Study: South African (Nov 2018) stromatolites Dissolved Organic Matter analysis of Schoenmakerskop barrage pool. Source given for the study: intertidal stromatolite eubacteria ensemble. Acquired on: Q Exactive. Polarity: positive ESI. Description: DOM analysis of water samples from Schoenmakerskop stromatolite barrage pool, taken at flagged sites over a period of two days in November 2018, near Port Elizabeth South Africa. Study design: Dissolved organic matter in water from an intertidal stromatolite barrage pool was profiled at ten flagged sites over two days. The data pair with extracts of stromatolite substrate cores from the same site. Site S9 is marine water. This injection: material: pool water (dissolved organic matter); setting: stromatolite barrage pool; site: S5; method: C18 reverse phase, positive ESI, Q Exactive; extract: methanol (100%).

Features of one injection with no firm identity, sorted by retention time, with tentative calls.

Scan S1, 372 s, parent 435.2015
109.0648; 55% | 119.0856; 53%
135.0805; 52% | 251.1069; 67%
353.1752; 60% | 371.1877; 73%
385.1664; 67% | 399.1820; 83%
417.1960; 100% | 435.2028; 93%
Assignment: Best ion formula, uncertain: C23H31O8+. Confidence 0.83.
Peak formulas, by exact mass: 109.0648 C7H9O+ | 119.0856 C9H11+ | 353.1752 C22H25O4+ (loss of CH6O4) | 435.2028 C23H31O8+ precursor

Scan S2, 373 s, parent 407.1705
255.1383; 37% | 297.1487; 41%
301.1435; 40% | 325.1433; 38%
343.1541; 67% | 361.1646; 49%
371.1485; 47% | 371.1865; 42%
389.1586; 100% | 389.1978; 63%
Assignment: Likely formula C21H26O8 ([M+H]+, ion C21H27O8+). Confidence 0.82.
Peak formulas, by exact mass: 255.1383 C17H19O2+ | 297.1487 C19H21O3+ | 301.1435 C18H21O4+ | 325.1433 C20H21O4+ (loss of CH6O4) | 343.1541 C20H23O5+ (loss of CH2O2 + H2O) | 361.1646 C20H25O6+ (loss of CH2O2) | 371.1485 C21H23O6+ (loss of 2 H2O) | 389.1586 C21H25O7+ (loss of H2O)

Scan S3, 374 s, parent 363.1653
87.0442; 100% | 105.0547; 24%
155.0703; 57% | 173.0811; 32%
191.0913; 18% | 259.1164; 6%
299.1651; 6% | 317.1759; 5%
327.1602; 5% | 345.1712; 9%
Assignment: Tentatively CC(O)CC(=O)OC(C)CC(=O)OC(C)CC(=O)OC(C)CC(=O)O (C16H26O9, [M+H]+). Likely class: Carboxylic acids and derivatives. Confidence 0.50.
Possible structures for C16H26O9 [M+H]+ (probability): CC(O)CC(=O)OC(C)CC(=O)OC(C)CC(=O)OC(C)CC(=O)O: 0.50 | not listed: 0.50
Peak formulas, by exact mass: 87.0442 C4H7O2+ | 105.0547 C4H9O3+ | 155.0703 C8H11O3+ | 173.0811 C8H13O4+ | 191.0913 C8H15O5+

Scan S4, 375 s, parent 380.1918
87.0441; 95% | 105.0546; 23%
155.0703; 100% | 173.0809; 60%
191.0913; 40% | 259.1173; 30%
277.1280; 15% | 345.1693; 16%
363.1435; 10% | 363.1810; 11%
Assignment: Tentatively CC(O)CC(=O)OC(C)CC(=O)OC(C)CC(=O)OC(C)CC(=O)O (C16H26O9, [M+NH4]+). Likely class: Carboxylic acids and derivatives. Confidence 0.70.
Possible structures for C16H26O9 [M+NH4]+ (probability): CC(O)CC(=O)OC(C)CC(=O)OC(C)CC(=O)OC(C)CC(=O)O: 0.70 | not listed: 0.30
Peak formulas, by exact mass: 87.0441 C4H7O2+ | 105.0546 C4H9O3+ | 155.0703 C8H11O3+ | 173.0809 C8H13O4+ | 191.0913 C8H15O5+ | 259.1173 C12H19O6+ | 277.1280 C12H21O7+

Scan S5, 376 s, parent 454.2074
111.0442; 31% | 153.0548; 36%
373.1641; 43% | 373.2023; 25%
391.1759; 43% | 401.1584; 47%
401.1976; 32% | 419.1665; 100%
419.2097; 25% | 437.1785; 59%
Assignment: Likely formula C22H28O9 ([M+NH4]+, ion C22H32NO9+). Confidence 0.94.
Peak formulas, by exact mass: 111.0442 C6H7O2+ | 153.0548 C8H9O3+ | 373.1641 C21H25O6+ (loss of CH7NO3) | 391.1759 C21H27O7+ (loss of CH5NO2) | 401.1584 C22H25O7+ (loss of 2 H2O + NH3)

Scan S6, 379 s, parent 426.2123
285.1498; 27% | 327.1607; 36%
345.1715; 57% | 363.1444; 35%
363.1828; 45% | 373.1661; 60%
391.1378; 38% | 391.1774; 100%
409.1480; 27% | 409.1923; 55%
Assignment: Composition C21H32NO8+; not identified further. This scan alone may not settle the call.

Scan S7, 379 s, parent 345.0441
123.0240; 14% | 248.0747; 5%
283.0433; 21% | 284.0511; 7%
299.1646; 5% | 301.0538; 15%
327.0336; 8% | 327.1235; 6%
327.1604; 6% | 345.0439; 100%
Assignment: Likely formula C17H10ClFN2O3 ([M+H]+, ion C17H11ClFN2O3+). Confidence 0.72.
Possible structures for C17H10ClFN2O3 [M+H]+ (probability): O=C(c1ccccc1F)c1cc(Cl)ccc1-n1cncc1C(=O)O (in silico): 0.06 | O=C(c1ccccc1F)c1cc(Cl)ccc1-n1ccnc1C(=O)O (in silico): 0.05 | not listed: 0.89
Peak formulas, by exact mass: 123.0240 C7H4FO+ | 248.0747 C16H9FN2+• | 283.0433 C16H9ClFN2+ (loss of CH2O3) | 284.0511 C16H10ClFN2+• | 301.0538 C16H11ClFN2O+ (loss of CO2) | 327.0336 C17H9ClFN2O2+ (loss of H2O) | 345.0439 C17H11ClFN2O3+ precursor

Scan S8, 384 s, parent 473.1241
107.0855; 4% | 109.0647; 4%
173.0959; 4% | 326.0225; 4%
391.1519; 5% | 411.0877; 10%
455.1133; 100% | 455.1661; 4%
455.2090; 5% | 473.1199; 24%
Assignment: Tentative formulas, best first: C22H26NaO8S+ (79% of fragment height); C28H25O3S2+ (76% of fragment height). Top candidate: [M+Na]+ of C22H26O8S. If C22H26NaO8S+: fragment formulas: 455.1133 C22H24NaO7S+, 411.0877 C20H20NaO6S+, 391.1519 C22H24NaO5+. Precursor loses H2O to 455.1133.

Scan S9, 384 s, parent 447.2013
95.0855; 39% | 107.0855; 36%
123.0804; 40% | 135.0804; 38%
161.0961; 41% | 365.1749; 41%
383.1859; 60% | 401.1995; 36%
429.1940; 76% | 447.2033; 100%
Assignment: Likely formula C24H30O8 ([M+H]+, ion C24H31O8+). Confidence 0.75.
Peak formulas, by exact mass: 95.0855 C7H11+ | 107.0855 C8H11+ | 161.0961 C11H13O+ | 365.1749 C23H25O4+ (loss of CH6O4) | 383.1859 C23H27O5+ (loss of CH2O2 + H2O) | 447.2033 C24H31O8+ precursor

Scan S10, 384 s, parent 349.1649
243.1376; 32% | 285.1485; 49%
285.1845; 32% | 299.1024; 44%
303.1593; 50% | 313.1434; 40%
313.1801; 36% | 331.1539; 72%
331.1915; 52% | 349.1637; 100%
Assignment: Likely formula C19H24O6 ([M+H]+, ion C19H25O6+). Confidence 0.85.
Peak formulas, by exact mass: 243.1376 C16H19O2+ | 285.1485 C18H21O3+ (loss of CH2O2 + H2O) | 303.1593 C18H23O4+ (loss of CH2O2) | 313.1434 C19H21O4+ (loss of 2 H2O) | 331.1539 C19H23O5+ (loss of H2O) | 349.1637 C19H25O6+ precursor

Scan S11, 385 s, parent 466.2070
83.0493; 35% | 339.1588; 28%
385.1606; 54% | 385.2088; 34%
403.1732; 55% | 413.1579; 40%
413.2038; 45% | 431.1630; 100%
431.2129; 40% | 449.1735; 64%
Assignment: Composition C23H32NO9+; not identified further. Confidence 0.98.
Peak formulas, by exact mass: 83.0493 C5H7O+ | 339.1588 C21H23O4+ | 413.2038 C20H31NO8+•

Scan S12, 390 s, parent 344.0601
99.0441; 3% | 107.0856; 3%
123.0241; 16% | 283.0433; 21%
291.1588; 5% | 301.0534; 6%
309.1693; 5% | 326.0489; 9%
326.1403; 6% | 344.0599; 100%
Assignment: Precursor loses H2O to 326.0489, HNCO to 301.0534. Low-mass fragments fit 107.0856 C8H11+, 99.0441 C5H7O2+.

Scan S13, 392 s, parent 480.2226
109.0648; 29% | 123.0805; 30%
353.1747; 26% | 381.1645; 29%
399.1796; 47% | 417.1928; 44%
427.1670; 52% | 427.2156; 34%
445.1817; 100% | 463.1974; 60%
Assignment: Likely formula C24H30O9 ([M+NH4]+, ion C24H34NO9+). Confidence 0.96.
Peak formulas, by exact mass: 109.0648 C7H9O+ | 353.1747 C22H25O4+ | 399.1796 C23H27O6+ (loss of CH7NO3) | 463.1974 C24H31O9+ (loss of NH3)

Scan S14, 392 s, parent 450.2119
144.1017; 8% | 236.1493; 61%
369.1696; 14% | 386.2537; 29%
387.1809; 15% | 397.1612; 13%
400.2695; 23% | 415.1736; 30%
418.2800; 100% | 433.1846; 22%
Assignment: Best ion formula, uncertain: C23H32NO8+. This ion alone may not settle the call.

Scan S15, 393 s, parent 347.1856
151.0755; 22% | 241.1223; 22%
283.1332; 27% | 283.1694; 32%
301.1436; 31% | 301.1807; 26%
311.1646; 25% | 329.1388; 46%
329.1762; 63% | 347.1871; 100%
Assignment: Composition C20H27O5+; not identified further. Confidence 1.00.
Peak formulas, by exact mass: 151.0755 C9H11O2+ | 241.1223 C16H17O2+ | 283.1332 C18H19O3+ (loss of C2H8O2) | 283.1694 C19H23O2+ (loss of CH2O2 + H2O) | 301.1436 C18H21O4+ (loss of C2H6O) | 301.1807 C19H25O3+ (loss of CH2O2) | 311.1646 C20H23O3+ (loss of 2 H2O) | 347.1871 C20H27O5+ precursor

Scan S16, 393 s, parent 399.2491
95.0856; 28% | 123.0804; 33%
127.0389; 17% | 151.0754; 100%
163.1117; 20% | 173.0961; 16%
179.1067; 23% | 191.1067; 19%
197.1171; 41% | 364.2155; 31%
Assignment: Best ion formula, uncertain: C20H35N2O6+. This ion alone may not settle the call. Confidence 0.77.
Peak formulas, by exact mass: 95.0856 C7H11+ | 127.0389 C6H7O3+ | 151.0754 C9H11O2+ | 163.1117 C11H15O+ | 173.0961 C12H13O+ | 179.1067 C11H15O2+ | 191.1067 C12H15O2+ | 197.1171 C11H17O3+

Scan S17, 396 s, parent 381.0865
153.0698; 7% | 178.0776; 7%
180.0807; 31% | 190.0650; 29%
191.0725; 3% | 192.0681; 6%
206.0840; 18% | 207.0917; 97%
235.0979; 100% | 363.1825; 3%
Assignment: Tentatively O=C(O)c1c(Cl)ncn1Cc1ccc(-c2ccccc2-c2nn[nH]n2)cc1 or a related isomer (C18H13ClN6O2, [M+H]+). Confidence 0.51.
Possible structures for C18H13ClN6O2 [M+H]+ (probability): O=C(O)c1c(Cl)ncn1Cc1ccc(-c2ccccc2-c2nn[nH]n2)cc1: 0.18 | O=c1[nH]c(=O)n(Cc2ccc(-c3ccccc3-c3nn[nH]n3)cc2)cc1Cl (in silico): 0.03 | not listed: 0.79
Peak formulas, by exact mass: 153.0698 C12H9+ | 180.0807 C13H10N+ | 190.0650 C14H8N+ | 206.0840 C14H10N2+• | 207.0917 C14H11N2+ | 235.0979 C14H11N4+

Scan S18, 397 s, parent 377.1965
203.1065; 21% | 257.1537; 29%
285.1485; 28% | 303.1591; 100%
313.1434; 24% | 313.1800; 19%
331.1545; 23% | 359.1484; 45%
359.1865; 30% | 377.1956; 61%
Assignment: Likely formula C21H28O6 ([M+H]+, ion C21H29O6+). Confidence 0.81.
Possible structures for C21H28O6 [M+H]+ (probability): C=C(C)C1CC=C(C(=O)OCC)CC(=O)CC2(C)CC(=O)C(CC(=O)C1)O2: 0.07 | COC1=C(C)C2CC(=O)OC3CC4C(C)CC(=O)C(O)C4(C)C(C1=O)C32C: 0.03 | not listed: 0.90
Peak formulas, by exact mass: 203.1065 C13H15O2+ | 257.1537 C17H21O2+ | 285.1485 C18H21O3+ (loss of C3H8O3) | 303.1591 C18H23O4+ (loss of C3H6O2) | 313.1434 C19H21O4+ (loss of C2H8O2) | 313.1800 C20H25O3+ (loss of CH2O2 + H2O) | 331.1545 C19H23O5+ (loss of C2H6O) | 377.1956 C21H29O6+ precursor

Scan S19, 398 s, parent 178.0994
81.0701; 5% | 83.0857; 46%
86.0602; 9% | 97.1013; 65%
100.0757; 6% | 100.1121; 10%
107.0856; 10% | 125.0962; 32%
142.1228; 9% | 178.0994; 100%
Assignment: Tentatively 8-chlorooctanamide, NC(=O)CCCCCCCCl (C8H16ClNO, [M+H]+). Likely class: Fatty Acyls. Confidence 0.64.
Possible structures for C8H16ClNO [M+H]+ (probability): 8-chlorooctanamide, NC(=O)CCCCCCCCl: 0.64 | not listed: 0.36
Peak formulas, by exact mass: 81.0701 C6H9+ (loss of C2H8ClNO) | 83.0857 C6H11+ (loss of C2H6ClNO) | 86.0602 C4H8NO+ (loss of C4H9Cl) | 97.1013 C7H13+ (loss of CH4ClNO) | 100.0757 C5H10NO+ (loss of C3H7Cl) | 100.1121 C6H14N+ (loss of C2H3ClO) | 142.1228 C8H16NO+ (loss of HCl) | 178.0994 C8H17ClNO+ precursor

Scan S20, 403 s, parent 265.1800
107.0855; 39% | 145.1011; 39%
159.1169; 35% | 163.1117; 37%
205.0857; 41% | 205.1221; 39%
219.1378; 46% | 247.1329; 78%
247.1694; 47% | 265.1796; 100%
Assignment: Composition C16H25O3+; not identified further. Confidence 0.95.
Possible structures for C16H24O3 [M+H]+ (probability): dinor-OPDA, CCC=CCC1C(=O)C=CC1CCCCCC(=O)O: 0.15 | not listed: 0.85
Peak formulas, by exact mass: 107.0855 C8H11+ | 145.1011 C11H13+ | 159.1169 C12H15+ | 163.1117 C11H15O+ | 205.1221 C13H17O2+ (loss of C3H8O) | 219.1378 C14H19O2+ (loss of C2H6O) | 247.1694 C16H23O2+ (loss of H2O) | 265.1796 C16H25O3+ precursor

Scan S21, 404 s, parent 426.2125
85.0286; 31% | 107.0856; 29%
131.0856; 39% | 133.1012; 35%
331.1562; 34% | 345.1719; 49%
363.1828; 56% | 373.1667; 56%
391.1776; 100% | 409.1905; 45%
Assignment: Composition C21H32NO8+; not identified further. This scan alone may not settle the call.

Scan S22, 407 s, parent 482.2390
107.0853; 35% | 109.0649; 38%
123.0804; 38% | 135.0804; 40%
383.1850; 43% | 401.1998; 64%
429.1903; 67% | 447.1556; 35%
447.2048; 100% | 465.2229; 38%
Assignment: Likely formula C24H32O9 ([M+NH4]+, ion C24H36NO9+). Confidence 0.94.
Peak formulas, by exact mass: 107.0853 C8H11+ | 109.0649 C7H9O+ | 383.1850 C23H27O5+ (loss of CH9NO4) | 429.1903 C24H29O7+ (loss of 2 H2O + NH3)

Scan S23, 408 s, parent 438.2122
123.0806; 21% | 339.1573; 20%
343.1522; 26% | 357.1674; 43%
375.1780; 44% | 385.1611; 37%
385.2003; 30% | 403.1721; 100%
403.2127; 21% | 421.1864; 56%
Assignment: Composition C22H32NO8+; not identified further. This scan alone may not settle the call.

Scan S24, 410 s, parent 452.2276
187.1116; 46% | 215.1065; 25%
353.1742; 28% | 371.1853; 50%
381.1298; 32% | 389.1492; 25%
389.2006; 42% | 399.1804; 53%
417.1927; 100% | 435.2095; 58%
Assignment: Likely formula C23H30O8 ([M+NH4]+, ion C23H34NO8+). Confidence 0.92.
Peak formulas, by exact mass: 187.1116 C13H15O+ | 215.1065 C14H15O2+ | 353.1742 C22H25O4+ (loss of CH9NO4) | 371.1853 C22H27O5+ (loss of CH7NO3) | 399.1804 C23H27O6+ (loss of 2 H2O + NH3)

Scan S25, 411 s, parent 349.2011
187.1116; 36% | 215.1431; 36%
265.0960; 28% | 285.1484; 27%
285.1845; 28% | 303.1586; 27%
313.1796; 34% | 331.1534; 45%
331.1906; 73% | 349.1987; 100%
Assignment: Precursor loses H2O to 331.1906, 2 H2O to 313.1796, C2H6O to 303.1586, CH2O2 + H2O to 285.1845.

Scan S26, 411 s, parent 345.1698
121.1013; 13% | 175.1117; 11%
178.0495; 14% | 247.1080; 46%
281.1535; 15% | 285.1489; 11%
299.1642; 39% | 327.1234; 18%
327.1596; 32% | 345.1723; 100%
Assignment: Precursor loses H2O to 327.1596, CH2O2 to 299.1642, C2H4O2 to 285.1489, CH2O2 + H2O to 281.1535.

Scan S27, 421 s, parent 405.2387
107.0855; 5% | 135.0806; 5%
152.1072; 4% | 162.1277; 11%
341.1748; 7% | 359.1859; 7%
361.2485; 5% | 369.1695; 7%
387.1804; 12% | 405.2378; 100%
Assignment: Precursor loses CO2 to 361.2485. Low-mass fragments fit 162.1277 C11H16N+, 152.1072 C9H14NO+, 107.0855 C8H11+.

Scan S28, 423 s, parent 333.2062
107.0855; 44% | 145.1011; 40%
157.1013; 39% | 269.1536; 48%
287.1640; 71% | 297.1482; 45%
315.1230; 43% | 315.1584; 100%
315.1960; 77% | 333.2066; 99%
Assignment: Composition C20H29O4+; not identified further. Confidence 1.00.
Peak formulas, by exact mass: 107.0855 C8H11+ | 145.1011 C11H13+ | 157.1013 C12H13+ | 269.1536 C18H21O2+ (loss of C2H8O2) | 287.1640 C18H23O3+ (loss of C2H6O) | 315.1960 C20H27O3+ (loss of H2O) | 333.2066 C20H29O4+ precursor

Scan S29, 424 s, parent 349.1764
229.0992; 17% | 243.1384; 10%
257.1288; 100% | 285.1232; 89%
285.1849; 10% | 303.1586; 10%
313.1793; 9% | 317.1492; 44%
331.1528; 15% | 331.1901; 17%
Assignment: Likely formula C18H24N2O5 ([M+H]+, ion C18H25N2O5+). Confidence 0.87.
Peak formulas, by exact mass: 243.1384 C16H19O2+ | 257.1288 C15H17N2O2+ (loss of C3H8O3) | 285.1232 C16H17N2O3+ (loss of C2H8O2) | 317.1492 C17H21N2O4+ (loss of CH4O)

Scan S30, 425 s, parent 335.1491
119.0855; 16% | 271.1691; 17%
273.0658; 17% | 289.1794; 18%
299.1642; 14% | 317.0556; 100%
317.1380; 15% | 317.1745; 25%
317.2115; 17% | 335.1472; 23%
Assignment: Best ion formula, uncertain: C18H23O6+. Confidence 0.79.
Peak formulas, by exact mass: 119.0855 C9H11+ | 317.1380 C18H21O5+ (loss of H2O) | 335.1472 C18H23O6+ precursor

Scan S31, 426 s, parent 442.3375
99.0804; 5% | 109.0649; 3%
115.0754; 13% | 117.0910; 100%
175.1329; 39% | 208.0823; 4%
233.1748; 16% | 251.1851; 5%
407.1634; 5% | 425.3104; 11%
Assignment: Likely PPG (7), CC(O)COC(C)COC(C)COC(C)COC(C)COC(C)COC(C)CO (C21H44O8, [M+NH4]+). Likely class: Organooxygen compounds. Confidence 0.73.
Possible structures for C21H44O8 [M+NH4]+ (probability): PPG (7), CC(O)COC(C)COC(C)COC(C)COC(C)COC(C)COC(C)CO: 0.73 | CC(O)COCC(C)OCC(C)OCC(C)OCC(C)OCC(C)OCC(C)O: 0.04 | not listed: 0.23
Peak formulas, by exact mass: 99.0804 C6H11O+ | 115.0754 C6H11O2+ | 117.0910 C6H13O2+ | 175.1329 C9H19O3+ | 233.1748 C12H25O4+ | 251.1851 C12H27O5+ | 425.3104 C21H45O8+ (loss of NH3)

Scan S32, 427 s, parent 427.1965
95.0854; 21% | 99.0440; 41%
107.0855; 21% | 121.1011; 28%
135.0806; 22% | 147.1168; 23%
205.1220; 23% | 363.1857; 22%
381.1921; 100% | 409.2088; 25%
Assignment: Best ion formula, uncertain: C21H31O9+. Confidence 0.82.
Peak formulas, by exact mass: 95.0854 C7H11+ | 99.0440 C5H7O2+ | 107.0855 C8H11+ | 147.1168 C11H15+ | 205.1220 C13H17O2+

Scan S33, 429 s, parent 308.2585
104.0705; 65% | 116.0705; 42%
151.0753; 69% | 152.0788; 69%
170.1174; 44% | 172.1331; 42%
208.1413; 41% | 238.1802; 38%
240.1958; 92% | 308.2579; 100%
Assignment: Best ion formula, uncertain: C19H34NO2+. Confidence 0.79.
Peak formulas, by exact mass: 104.0705 C4H10NO2+ | 116.0705 C5H10NO2+ | 151.0753 C9H11O2+ | 170.1174 C9H16NO2+ | 172.1331 C9H18NO2+ | 238.1802 C14H24NO2+ (loss of C5H10) | 240.1958 C14H26NO2+ (loss of C5H8) | 308.2579 C19H34NO2+ precursor

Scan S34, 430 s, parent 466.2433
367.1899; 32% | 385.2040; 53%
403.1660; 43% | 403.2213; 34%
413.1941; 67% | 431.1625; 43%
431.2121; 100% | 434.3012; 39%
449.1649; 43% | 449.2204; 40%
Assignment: Best ion formula, uncertain: C24H36NO8+. Confidence 0.56.
Peak formulas, by exact mass: 367.1899 C23H27O4+ (loss of CH9NO4)
